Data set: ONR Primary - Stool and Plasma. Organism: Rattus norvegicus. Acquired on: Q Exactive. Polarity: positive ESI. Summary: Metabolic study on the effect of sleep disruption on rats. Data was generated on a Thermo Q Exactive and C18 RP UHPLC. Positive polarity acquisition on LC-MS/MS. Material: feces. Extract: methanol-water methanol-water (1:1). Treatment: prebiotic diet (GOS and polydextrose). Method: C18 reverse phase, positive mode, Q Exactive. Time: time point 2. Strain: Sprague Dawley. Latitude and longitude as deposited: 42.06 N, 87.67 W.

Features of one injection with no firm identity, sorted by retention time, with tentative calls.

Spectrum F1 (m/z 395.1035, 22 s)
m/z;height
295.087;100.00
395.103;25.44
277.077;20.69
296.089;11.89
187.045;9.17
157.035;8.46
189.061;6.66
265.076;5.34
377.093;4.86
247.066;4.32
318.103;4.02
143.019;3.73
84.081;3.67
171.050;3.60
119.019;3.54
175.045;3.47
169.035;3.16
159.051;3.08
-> Ranked ion formulas (unconfirmed): C19H20N2NaO4S+ (93% of fragment height). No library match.

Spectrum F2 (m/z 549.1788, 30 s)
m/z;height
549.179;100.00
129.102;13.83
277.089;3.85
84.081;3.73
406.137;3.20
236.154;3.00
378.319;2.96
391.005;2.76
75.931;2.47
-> By mass alone: 129.102 C6H13N2O+, 84.081 C5H10N+. No formula scored well. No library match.

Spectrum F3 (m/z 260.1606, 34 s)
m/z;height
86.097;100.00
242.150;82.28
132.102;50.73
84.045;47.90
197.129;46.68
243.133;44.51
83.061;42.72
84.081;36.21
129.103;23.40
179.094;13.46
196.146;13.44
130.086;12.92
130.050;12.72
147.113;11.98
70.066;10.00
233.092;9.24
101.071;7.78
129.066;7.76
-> Tentatively Gln-Leu, CC(C)CC(NC(=O)C(N)CCC(N)=O)C(=O)O or a related isomer (C11H21N3O4, [M+H]+). Class: Carboxylic acids and derivatives. Estimated probability 0.52.
Ranked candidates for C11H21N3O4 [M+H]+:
Gln-Leu, CC(C)CC(NC(=O)C(N)CCC(N)=O)C(=O)O (0.52)
Gln-Ile, CCC(C)C(NC(=O)C(N)CCC(N)=O)C(=O)O (0.05)
other (0.43)
Peak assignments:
70.066: C4H8N+
83.061: C4H7N2+
84.045: C4H6NO+
84.081: C5H10N+
86.097: C5H12N+
101.071: C4H9N2O+
129.066: C5H9N2O2+
129.103: C6H13N2O+
130.050: C5H8NO3+
130.086: C6H12NO2+
132.102: C6H14NO2+
147.113: C6H15N2O2+
179.094: C10H13NO2+•
196.146: C10H18N3O+ (loss of CH2O2 + H2O)
197.129: C10H17N2O2+ (loss of CH5NO2)
242.150: C11H20N3O3+ (loss of H2O)
243.133: C11H19N2O4+ (loss of NH3)

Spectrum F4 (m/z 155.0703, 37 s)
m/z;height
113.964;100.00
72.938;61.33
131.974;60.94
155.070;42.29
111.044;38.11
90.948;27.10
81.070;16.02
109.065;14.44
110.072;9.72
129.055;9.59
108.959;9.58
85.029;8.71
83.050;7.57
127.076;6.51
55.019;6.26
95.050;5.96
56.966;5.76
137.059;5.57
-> The ion is C8H11O3+. A better scan would help confirm this. Some main peaks are unassigned, so the spectrum may be mixed.

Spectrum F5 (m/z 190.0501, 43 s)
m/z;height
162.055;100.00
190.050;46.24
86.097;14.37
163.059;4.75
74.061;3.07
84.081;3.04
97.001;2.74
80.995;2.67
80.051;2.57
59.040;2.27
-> Ion C10H8NO3+, likely [M+H]+ of C10H7NO3; structure open. A better scan would help confirm this. Estimated probability 0.93.
Ranked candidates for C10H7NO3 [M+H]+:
Kynurenic acid, O=C(O)c1cc(=O)c2ccccc2[nH]1 (0.30)
8-hydroxy-2-quinolinecarboxylic acid, O=C(O)c1ccc2cccc(O)c2n1 (0.08)
other (0.62)
Peak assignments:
162.055: C9H8NO2+ (loss of CO)
190.050: C10H8NO3+ precursor

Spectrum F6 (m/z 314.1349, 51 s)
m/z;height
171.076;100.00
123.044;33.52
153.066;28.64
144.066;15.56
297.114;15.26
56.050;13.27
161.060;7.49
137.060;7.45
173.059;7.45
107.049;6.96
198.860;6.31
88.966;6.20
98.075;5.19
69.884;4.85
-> By mass alone: 171.076 C7H11N2O3+, 153.066 C7H9N2O2+, 144.066 C6H10NO3+, 123.044 C7H7O2+, 107.049 C7H7O+. Ranked ion formulas (unconfirmed): C13H20N3O6+ (68% of fragment height). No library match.

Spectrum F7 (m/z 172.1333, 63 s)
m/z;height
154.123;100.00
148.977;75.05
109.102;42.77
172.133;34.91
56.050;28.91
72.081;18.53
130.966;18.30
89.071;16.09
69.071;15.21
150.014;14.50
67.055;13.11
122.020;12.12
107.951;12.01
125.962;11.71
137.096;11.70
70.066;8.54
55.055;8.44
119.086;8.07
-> Tentatively gabapentin, NCC1(CC(=O)O)CCCCC1 (C9H17NO2, [M+H]+). Estimated probability 0.68.
Ranked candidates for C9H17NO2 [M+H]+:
gabapentin, NCC1(CC(=O)O)CCCCC1 (0.68)
other (0.32)
Peak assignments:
55.055: C4H7+
56.050: C3H6N+
67.055: C5H7+
69.071: C5H9+
70.066: C4H8N+
72.081: C4H10N+
109.102: C8H13+ (loss of CH5NO2)
119.086: C9H11+ (loss of 2 H2O + NH3)
137.096: C9H13O+ (loss of H2O + NH3)
154.123: C9H16NO+ (loss of H2O)
172.133: C9H18NO2+ precursor

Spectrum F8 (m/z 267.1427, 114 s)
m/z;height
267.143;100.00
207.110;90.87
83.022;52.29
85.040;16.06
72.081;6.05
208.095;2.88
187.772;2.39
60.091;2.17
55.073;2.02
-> By mass alone: 85.040 C3H5N2O+, 72.081 C4H10N+. No formula scored well. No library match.

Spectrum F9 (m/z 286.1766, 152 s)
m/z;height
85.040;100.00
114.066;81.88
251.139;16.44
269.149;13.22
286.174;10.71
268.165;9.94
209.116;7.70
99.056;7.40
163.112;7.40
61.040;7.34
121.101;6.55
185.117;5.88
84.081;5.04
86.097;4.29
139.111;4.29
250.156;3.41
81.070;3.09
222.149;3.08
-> Neutral losses: H2O + NH3 to 251.139. Ranked ion formulas (unconfirmed): C13H24N3O4+ (82% of fragment height). Top candidate: [M+H]+ of C13H23N3O4. Assuming C13H24N3O4+: fragment formulas: 251.139 C13H19N2O3+, 185.117 C10H17O3+, 163.112 C11H15O+, 139.111 C9H15O+, 121.101 C9H13+, 114.066 C4H8N3O+, 99.056 C4H7N2O+, 86.097 C5H12N+, 85.040 C3H5N2O+, 84.081 C5H10N+. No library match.

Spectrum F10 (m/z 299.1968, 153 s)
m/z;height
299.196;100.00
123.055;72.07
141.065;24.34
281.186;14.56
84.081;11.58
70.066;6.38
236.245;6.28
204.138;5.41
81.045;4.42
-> Best ion formula, uncertain: C15H27N2O4+. Estimated probability 0.50.
Peak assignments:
70.066: C4H8N+
81.045: C4H5N2+
84.081: C5H10N+
123.055: C6H7N2O+
141.065: C6H9N2O2+
204.138: C13H18NO+ (loss of C2H9NO3)
281.186: C15H25N2O3+ (loss of H2O)
299.196: C15H27N2O4+ precursor

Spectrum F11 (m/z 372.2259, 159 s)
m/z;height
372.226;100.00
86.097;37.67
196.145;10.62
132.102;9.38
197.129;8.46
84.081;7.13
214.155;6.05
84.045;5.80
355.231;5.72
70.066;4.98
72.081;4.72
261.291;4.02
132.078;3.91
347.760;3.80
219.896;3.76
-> Ion C19H31N3NaO3+, likely [M+Na]+ of C19H31N3O3; structure open. Class: Carboxylic acids and derivatives. Another ion of the same compound would help confirm this. Estimated probability 0.89.
Peak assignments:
70.066: C4H8N+
72.081: C4H10N+
84.045: C4H6NO+
84.081: C5H10N+
86.097: C5H12N+
132.102: C6H14NO2+
196.145: C10H18N3O+
197.129: C10H17N2O2+
214.155: C10H20N3O2+
372.226: C19H31N3NaO3+ precursor

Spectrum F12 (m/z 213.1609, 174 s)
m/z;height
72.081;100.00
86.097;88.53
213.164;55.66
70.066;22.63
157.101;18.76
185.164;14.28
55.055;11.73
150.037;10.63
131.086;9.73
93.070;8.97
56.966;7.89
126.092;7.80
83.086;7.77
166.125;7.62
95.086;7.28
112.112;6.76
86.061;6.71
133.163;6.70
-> By mass alone: 126.092 C7H12NO+, 112.112 C7H14N+, 95.086 C7H11+, 93.070 C7H9+, 86.097 C5H12N+, 83.086 C6H11+, 72.081 C4H10N+. No formula scored well. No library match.

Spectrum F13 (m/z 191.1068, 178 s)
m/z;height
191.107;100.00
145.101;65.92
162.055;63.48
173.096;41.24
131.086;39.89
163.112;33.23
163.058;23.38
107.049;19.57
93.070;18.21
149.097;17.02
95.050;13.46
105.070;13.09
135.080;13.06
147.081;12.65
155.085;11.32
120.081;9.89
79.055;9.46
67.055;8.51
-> Neutral losses: H2O to 173.096, CO to 163.112, CH2O2 to 145.101, C2H4O2 to 131.086. By mass alone: 163.112 C11H15O+, 149.097 C10H13O+, 145.101 C11H13+, 135.080 C9H11O+, 131.086 C10H11+, 120.081 C8H10N+, 107.049 C7H7O+, 105.070 C8H9+, 95.050 C6H7O+, 93.070 C7H9+, 79.055 C6H7+, 67.055 C5H7+. No formula scored well. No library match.

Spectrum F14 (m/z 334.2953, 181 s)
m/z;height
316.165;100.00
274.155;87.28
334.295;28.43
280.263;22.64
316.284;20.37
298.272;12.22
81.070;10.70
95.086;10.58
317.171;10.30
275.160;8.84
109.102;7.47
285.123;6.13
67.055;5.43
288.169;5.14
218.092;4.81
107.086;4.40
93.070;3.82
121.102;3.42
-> Best ion formula, uncertain: C18H40NO4+. This spectrum alone may not be enough to confirm it.

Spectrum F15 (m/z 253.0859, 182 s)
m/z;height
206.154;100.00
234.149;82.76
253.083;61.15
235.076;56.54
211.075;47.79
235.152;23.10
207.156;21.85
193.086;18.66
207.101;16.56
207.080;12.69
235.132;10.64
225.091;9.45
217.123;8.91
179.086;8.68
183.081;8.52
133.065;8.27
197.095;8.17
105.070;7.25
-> Neutral losses: H2O to 235.076, C2H2O to 211.075, CH2O2 to 207.080. By mass alone: 105.070 C8H9+. No formula scored well. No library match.

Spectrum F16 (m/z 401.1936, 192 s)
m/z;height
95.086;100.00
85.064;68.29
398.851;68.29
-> Best ion formula, uncertain: C21H30NaO6+.

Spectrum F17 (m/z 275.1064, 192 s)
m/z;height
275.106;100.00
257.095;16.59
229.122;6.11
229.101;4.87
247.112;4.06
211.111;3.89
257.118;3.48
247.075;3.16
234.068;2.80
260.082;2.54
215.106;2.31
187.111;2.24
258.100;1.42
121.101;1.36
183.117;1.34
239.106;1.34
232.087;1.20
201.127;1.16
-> The ion is C19H15O2+.

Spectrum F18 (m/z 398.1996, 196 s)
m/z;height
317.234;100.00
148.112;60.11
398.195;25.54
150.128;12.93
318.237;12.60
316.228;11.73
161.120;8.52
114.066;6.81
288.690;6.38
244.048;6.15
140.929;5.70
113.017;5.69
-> By mass alone: 150.128 C10H16N+, 148.112 C10H14N+, 114.066 C4H8N3O+. Ranked ion formulas (unconfirmed): C20H32NO5S+ (63% of fragment height). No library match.

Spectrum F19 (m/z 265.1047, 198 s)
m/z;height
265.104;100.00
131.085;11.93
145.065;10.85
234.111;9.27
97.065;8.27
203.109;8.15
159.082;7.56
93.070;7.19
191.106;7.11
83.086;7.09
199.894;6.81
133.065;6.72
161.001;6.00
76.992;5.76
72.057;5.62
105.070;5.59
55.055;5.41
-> Best ion formula, uncertain: C12H18NaO5+. Another ion of the same compound would help confirm this. Estimated probability 0.54.
Peak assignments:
55.055: C4H7+
83.086: C6H11+
93.070: C7H9+
97.065: C6H9O+
105.070: C8H9+
131.085: C10H11+
133.065: C9H9O+
145.065: C10H9O+
191.106: C12H15O2+ (loss of H3NaO3)
265.104: C12H18NaO5+ precursor

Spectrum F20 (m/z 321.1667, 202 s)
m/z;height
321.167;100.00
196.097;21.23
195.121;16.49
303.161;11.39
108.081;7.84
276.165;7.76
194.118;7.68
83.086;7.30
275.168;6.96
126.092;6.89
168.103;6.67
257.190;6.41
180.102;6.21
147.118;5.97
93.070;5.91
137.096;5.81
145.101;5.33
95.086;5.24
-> By mass alone: 168.103 C9H14NO2+, 137.096 C9H13O+, 108.081 C7H10N+, 93.070 C7H9+, 83.086 C6H11+. No formula scored well. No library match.

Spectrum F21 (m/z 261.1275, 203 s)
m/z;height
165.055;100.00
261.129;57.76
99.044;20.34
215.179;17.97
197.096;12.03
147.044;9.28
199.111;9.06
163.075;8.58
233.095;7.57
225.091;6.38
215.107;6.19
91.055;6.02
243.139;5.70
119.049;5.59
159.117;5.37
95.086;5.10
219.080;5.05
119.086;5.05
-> Likely calcium adduct ion: CaC13H21N2O+. Estimated probability 0.53.

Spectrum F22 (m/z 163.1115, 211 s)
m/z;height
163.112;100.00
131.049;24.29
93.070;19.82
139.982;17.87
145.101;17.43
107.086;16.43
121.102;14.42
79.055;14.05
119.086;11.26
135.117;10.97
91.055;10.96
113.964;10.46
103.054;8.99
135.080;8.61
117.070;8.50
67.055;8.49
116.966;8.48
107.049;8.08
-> The ion is C11H15O+. Estimated probability 1.00.
Peak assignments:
67.055: C5H7+ (loss of C6H8O)
79.055: C6H7+ (loss of C5H8O)
91.055: C7H7+ (loss of C4H8O)
93.070: C7H9+ (loss of C4H6O)
103.054: C8H7+ (loss of C3H8O)
107.049: C7H7O+ (loss of C4H8)
107.086: C8H11+ (loss of C3H4O)
117.070: C9H9+ (loss of C2H6O)
119.086: C9H11+ (loss of C2H4O)
121.102: C9H13+ (loss of C2H2O)
135.080: C9H11O+ (loss of C2H4)
135.117: C10H15+ (loss of CO)
145.101: C11H13+ (loss of H2O)
163.112: C11H15O+ precursor

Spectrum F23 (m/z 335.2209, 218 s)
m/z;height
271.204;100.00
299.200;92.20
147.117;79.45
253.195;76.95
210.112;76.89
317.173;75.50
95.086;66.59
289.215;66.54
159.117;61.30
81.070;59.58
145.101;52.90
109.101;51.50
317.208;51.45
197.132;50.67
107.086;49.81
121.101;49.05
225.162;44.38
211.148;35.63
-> The ion is C20H31O4+. Estimated probability 1.00.
Peak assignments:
81.070: C6H9+
95.086: C7H11+
107.086: C8H11+
109.101: C8H13+
121.101: C9H13+
145.101: C11H13+
147.117: C11H15+
159.117: C12H15+
253.195: C19H25+ (loss of CH6O4)

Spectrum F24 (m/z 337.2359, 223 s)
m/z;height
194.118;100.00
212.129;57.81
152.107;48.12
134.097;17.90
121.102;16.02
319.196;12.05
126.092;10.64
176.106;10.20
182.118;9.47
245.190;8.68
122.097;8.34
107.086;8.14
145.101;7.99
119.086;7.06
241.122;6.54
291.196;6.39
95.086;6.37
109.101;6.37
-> Best ion formula, uncertain: C20H33O4+. A better scan would help confirm this. Some main peaks are unassigned, so the spectrum may be mixed.

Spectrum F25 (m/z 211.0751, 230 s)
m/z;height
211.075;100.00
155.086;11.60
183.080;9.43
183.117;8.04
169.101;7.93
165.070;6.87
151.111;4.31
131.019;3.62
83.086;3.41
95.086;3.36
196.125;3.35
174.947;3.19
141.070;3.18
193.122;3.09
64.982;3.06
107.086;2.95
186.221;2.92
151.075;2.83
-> The ion is C14H11O2+.
